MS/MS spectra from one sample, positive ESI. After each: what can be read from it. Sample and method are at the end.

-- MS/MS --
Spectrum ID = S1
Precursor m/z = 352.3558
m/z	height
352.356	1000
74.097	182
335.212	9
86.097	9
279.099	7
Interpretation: Ion formula probably C23H46NO+. Elutes at 304 s.
Peak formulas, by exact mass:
  m/z 352.356 C23H46NO+ (precursor)
  m/z 86.097 C5H12N+
  m/z 74.097 C4H12N+

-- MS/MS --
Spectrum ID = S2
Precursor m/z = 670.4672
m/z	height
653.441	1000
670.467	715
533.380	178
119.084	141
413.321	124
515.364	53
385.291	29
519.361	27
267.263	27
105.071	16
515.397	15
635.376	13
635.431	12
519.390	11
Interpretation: Ion C40H64NO7+, likely [M+NH4]+ of C40H60O7; structure open. Elutes at 328 s.
Peak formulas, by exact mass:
  m/z 670.467 C40H64NO7+ (precursor)
  m/z 653.441 C40H61O7+ loss of NH3
  m/z 533.380 C32H53O6+
  m/z 119.084 C9H11+
Possible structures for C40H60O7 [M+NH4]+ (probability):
  CCCCCCCCCCCCCCCCCC(=O)OCC(O)C1OC(c2ccc(C)cc2)OC2COC(c3ccc(C)cc3)OC21: 30%
  CCCCCCCCCCCCCCCCCC(=O)OCC(O)C1OC(c2ccc(C)c(C)c2)OC2COC(c3ccccc3)OC21 (in silico): 3%
  CCCCCCCCCCCCCCCC(=O)OCC(O)C1OC(c2ccc(CC)cc2)OC2COC(c3ccc(CC)cc3)OC21 (in silico): 3%
  none of these: 64%

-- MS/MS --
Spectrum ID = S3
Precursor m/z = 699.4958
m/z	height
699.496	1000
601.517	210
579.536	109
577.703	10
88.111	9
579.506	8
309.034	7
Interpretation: Probably PA 34:0, C37H73O8P, as [M+Na]+. Elutes at 406 s.
Peak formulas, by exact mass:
  m/z 699.496 C37H73NaO8P+ (precursor)
  m/z 601.517 C37H70NaO4+ loss of H3PO4
  m/z 579.536 C35H72NaO4+

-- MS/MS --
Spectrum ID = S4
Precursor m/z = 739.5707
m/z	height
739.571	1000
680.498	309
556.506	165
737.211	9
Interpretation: Ion C40H81N2NaO6P+, likely [M+Na]+ of C40H81N2O6P; structure open. Likely class: Sphingolipids. Elutes at 368 s.
Peak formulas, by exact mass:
  m/z 739.571 C40H81N2NaO6P+ (precursor)
  m/z 680.498 C37H72NNaO6P+ loss of C3H9N

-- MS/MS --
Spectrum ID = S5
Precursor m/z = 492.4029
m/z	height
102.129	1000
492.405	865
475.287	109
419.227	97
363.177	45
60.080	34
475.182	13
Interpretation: Fragments with one fitting formula: 102.129 C6H16N+. Tentative formulas, best first: C30H54NO4+ (score 0.33, explains 55%). Elutes at 379 s.

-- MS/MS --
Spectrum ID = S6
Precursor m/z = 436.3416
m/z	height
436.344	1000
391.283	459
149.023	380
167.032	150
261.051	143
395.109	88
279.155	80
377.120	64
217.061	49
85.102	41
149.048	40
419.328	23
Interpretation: Ion C26H46NO4+, likely [M+NH4]+ of C26H42O4; structure open. Likely class: Benzene and substituted derivatives. A better scan would help confirm this. Elutes at 384 s.
Peak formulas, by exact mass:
  m/z 436.344 C26H46NO4+ (precursor)
  m/z 391.283 C24H39O4+ loss of C2H7N
  m/z 149.023 C8H5O3+
  m/z 85.102 C6H13+

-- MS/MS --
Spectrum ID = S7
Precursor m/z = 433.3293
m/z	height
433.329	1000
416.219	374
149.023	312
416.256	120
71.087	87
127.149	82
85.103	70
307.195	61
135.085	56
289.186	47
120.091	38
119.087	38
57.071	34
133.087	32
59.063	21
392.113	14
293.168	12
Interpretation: The ion is C27H45O4+. A better scan would help confirm this. Elutes at 299 s.

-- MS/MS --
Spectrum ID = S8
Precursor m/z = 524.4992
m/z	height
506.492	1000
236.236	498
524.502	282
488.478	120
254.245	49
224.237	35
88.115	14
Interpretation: Probably Cer 33:1;O2, C33H65NO3, as [M+H]+. Elutes at 397 s.
Peak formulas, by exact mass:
  m/z 524.502 C33H66NO3+ (precursor)
  m/z 506.492 C33H64NO2+ loss of H2O
  m/z 488.478 C33H62NO+ loss of 2 H2O
  m/z 236.236 C16H30N+

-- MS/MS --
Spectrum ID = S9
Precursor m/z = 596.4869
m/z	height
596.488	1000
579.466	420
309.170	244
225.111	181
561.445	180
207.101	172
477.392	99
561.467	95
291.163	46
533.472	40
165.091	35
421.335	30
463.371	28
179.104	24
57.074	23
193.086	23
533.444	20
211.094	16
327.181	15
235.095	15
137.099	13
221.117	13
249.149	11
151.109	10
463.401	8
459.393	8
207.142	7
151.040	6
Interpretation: Ion formula probably C35H66NO6+. Elutes at 385 s.
Peak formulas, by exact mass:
  m/z 596.488 C35H66NO6+ (precursor)
  m/z 579.466 C35H63O6+ loss of NH3
  m/z 477.392 C30H53O4+
  m/z 309.170 C17H25O5+
  m/z 225.111 C12H17O4+
  m/z 207.101 C12H15O3+
  m/z 193.086 C11H13O3+
  m/z 165.091 C10H13O2+

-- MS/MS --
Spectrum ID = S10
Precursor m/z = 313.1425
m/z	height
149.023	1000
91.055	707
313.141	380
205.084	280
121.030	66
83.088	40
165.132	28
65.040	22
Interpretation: [M+H]+ of C19H20O4; probably Benzyl butyl phthalate, CCCCOC(=O)c1ccccc1C(=O)OCc1ccccc1 or a near isomer. Likely class: Benzene and substituted derivatives. Elutes at 401 s.
Peak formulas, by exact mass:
  m/z 313.141 C19H21O4+ (precursor)
  m/z 205.084 C12H13O3+
  m/z 149.023 C8H5O3+
  m/z 91.055 C7H7+
Possible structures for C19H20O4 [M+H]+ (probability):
  Benzyl butyl phthalate, CCCCOC(=O)c1ccccc1C(=O)OCc1ccccc1: 45%
  none of these: 55%

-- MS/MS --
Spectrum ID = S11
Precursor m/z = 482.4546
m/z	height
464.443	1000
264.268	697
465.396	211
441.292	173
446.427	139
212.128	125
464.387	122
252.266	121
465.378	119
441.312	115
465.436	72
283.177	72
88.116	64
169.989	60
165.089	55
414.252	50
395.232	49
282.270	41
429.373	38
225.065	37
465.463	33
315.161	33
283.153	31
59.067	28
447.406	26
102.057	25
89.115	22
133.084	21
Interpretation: Ion formula probably C30H60NO3+. A better scan would help confirm this. Elutes at 334 s.
Peak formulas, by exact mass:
  m/z 464.443 C30H58NO2+ loss of H2O
  m/z 264.268 C18H34N+
  m/z 252.266 C17H34N+

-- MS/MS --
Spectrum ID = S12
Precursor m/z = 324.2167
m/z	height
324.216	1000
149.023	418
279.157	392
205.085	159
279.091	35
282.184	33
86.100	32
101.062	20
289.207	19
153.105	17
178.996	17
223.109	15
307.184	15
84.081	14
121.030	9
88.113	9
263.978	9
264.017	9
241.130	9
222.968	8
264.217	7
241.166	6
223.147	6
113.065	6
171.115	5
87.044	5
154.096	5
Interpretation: The ion is C18H30NO4+. A better scan would help confirm this. Elutes at 408 s.
Peak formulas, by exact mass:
  m/z 324.216 C18H30NO4+ (precursor)
  m/z 279.157 C16H23O4+ loss of C2H7N
  m/z 149.023 C8H5O3+

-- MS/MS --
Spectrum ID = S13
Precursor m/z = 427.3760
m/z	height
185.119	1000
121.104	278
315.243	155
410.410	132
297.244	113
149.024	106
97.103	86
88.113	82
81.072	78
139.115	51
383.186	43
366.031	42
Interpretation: Ion formula probably C26H51O4+. A better scan would help confirm this. Much of the strong signal is not assigned to this ion. Elutes at 330 s.

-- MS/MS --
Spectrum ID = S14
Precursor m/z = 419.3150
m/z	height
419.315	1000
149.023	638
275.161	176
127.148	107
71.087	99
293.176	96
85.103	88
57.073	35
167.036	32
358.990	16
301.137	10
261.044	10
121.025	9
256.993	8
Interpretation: [M+H]+ of C26H42O4; probably Diisononyl phthalate, CC(C)CCCCCCOC(=O)c1ccccc1C(=O)OCCCCCCC(C)C or a near isomer. Likely class: Benzene and substituted derivatives. Elutes at 293 s.
Peak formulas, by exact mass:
  m/z 419.315 C26H43O4+ (precursor)
  m/z 293.176 C17H25O4+
  m/z 149.023 C8H5O3+
  m/z 127.148 C9H19+
  m/z 85.103 C6H13+
Possible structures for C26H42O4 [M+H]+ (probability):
  Diisononyl phthalate, CC(C)CCCCCCOC(=O)c1ccccc1C(=O)OCCCCCCC(C)C: 76%
  Bis(3,5,5-trimethylhexyl) phthalate, CC(CCOC(=O)c1ccccc1C(=O)OCCC(C)CC(C)(C)C)CC(C)(C)C: 8%
  none of these: 16%

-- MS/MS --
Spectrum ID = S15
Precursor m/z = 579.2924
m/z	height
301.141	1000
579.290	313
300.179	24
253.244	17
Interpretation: Ion formula probably C32H44NaO8+. Elutes at 402 s.

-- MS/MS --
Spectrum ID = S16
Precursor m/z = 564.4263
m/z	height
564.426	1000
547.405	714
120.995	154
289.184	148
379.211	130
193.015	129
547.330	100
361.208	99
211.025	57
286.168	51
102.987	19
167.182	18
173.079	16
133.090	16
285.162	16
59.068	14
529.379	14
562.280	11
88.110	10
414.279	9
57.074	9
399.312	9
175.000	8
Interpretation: [M+NH4]+ of C30H58O6S; a weak lead is Propanoic acid, 3,3'-sulfonylbis-, didodecyl ester, CCCCCCCCCCCCOC(=O)CCS(=O)(=O)CCC(=O)OCCCCCCCCCCCC or something close to it. Elutes at 351 s.
Peak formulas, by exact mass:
  m/z 564.426 C30H62NO6S+ (precursor)
  m/z 547.405 C30H59O6S+ loss of NH3
  m/z 379.211 C18H35O6S+
  m/z 289.184 C15H29O3S+
  m/z 120.995 C3H5O3S+
Possible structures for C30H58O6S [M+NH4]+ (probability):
  Propanoic acid, 3,3'-sulfonylbis-, didodecyl ester, CCCCCCCCCCCCOC(=O)CCS(=O)(=O)CCC(=O)OCCCCCCCCCCCC: 60%
  none of these: 40%

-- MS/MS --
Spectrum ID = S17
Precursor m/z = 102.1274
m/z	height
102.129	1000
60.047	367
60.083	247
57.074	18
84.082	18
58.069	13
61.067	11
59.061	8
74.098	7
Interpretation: Ion formula probably C6H16N+. Elutes at 400 s.

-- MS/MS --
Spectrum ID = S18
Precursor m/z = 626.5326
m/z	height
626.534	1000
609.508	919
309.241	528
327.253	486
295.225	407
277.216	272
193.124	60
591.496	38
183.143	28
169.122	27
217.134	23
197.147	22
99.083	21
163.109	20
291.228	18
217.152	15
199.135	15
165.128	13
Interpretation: Ion formula probably C37H72NO6+. Elutes at 380 s.
Peak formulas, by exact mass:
  m/z 626.534 C37H72NO6+ (precursor)
  m/z 609.508 C37H69O6+ loss of NH3
  m/z 591.496 C37H67O5+ loss of H2O + NH3
  m/z 327.253 C19H35O4+
  m/z 309.241 C19H33O3+
  m/z 295.225 C18H31O3+
  m/z 277.216 C18H29O2+

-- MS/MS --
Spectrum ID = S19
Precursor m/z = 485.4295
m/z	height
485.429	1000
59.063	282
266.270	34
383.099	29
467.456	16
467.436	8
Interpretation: Ion formula probably C28H57N2O4+. Another ion of the same compound would help confirm this. Elutes at 330 s.

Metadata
Method: positive mode QTOF lipidomics
Run type: standard
Material: lipid standard mixture
Data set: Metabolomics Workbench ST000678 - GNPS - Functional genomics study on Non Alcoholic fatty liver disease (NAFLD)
